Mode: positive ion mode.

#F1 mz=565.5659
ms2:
  - [81.071, 42, "C6H9+"]
  - [93.073, 24]
  - [233.151, 27]
  - [281.298, 112, "C18H37N2+"]
  - [282.282, 999, "C18H36NO+"]
  - [283.284, 172]
  - [284.283, 30]
  - [299.312, 38]
  - [300.315, 24]
  - [309.329, 97, "C20H41N2+"]
  - [310.313, 977, "C20H40NO+"]
  - [311.316, 215]
  - [327.340, 79, "C20H43N2O+"]
  - [328.348, 23]
ID: Likely N-[2-(hexadecanoylamino)ethyl]octadecanamide, CCCCCCCCCCCCCCCCCC(=O)NCCNC(=O)CCCCCCCCCCCCCCC or a close isomer (C36H72N2O2, [M+H]+). tR 7.8 min.
Candidates for C36H72N2O2 [M+H]+, with the chance of each: N-[2-(hexadecanoylamino)ethyl]octadecanamide, CCCCCCCCCCCCCCCCCC(=O)NCCNC(=O)CCCCCCCCCCCCCCC 0.72; none of these 0.28

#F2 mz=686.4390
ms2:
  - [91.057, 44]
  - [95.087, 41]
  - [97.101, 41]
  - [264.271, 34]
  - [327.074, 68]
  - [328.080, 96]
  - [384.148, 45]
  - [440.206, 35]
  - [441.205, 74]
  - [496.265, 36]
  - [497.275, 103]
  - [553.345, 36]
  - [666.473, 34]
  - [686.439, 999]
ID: Fragments with one fitting formula: 97.101 C7H13+, 95.087 C7H11+. tR 7.9 min.

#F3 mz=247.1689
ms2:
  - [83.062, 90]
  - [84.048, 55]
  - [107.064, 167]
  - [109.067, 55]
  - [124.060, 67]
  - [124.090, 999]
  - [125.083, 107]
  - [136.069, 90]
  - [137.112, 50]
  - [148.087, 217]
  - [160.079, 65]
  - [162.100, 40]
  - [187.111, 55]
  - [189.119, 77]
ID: Best ion formula, uncertain: C12H19N6+. A better scan would help confirm this. Some main peaks are unassigned, so the spectrum may be mixed. tR 7.5 min.

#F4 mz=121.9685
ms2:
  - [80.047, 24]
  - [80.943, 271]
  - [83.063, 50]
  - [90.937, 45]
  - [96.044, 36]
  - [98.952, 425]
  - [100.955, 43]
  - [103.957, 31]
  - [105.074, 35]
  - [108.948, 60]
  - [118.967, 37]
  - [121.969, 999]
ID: Reads as inorganic or metal-containing ion. tR 7.6 min.

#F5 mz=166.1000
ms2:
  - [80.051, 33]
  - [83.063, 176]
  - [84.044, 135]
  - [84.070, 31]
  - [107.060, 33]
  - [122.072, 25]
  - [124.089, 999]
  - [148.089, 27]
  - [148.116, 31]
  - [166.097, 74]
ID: Ion C8H12N3O+, likely [M+H]+ of C8H11N3O; structure open. tR 7.4 min.

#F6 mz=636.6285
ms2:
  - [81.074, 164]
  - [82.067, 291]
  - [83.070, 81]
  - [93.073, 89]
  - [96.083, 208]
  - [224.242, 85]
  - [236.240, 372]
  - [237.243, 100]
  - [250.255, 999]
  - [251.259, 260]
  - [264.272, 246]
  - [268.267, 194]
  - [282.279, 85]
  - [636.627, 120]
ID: Ion C41H82NO3+, likely [M+H]+ of C41H81NO3; structure open. tR 7.5 min.

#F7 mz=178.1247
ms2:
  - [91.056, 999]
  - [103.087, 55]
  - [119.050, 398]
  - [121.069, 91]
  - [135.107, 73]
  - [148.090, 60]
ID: Ion formula C11H16NO+; adduct and structure open. A better scan would help confirm this. Some main peaks are unassigned, so the spectrum may be mixed. tR 7.7 min.

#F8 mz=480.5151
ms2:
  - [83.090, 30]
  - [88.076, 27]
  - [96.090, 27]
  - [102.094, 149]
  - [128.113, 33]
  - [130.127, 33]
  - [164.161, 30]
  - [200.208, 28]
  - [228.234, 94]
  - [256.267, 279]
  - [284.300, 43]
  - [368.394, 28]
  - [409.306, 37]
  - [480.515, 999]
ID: Ion C32H66NO+, likely [M+H]+ of C32H65NO; structure open. tR 7.8 min.

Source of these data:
Source: Mus musculus
MS platform: maXis
Run details: material: ear tissue
Data set: Molecular changes associated with cutaneous leishmaniasis
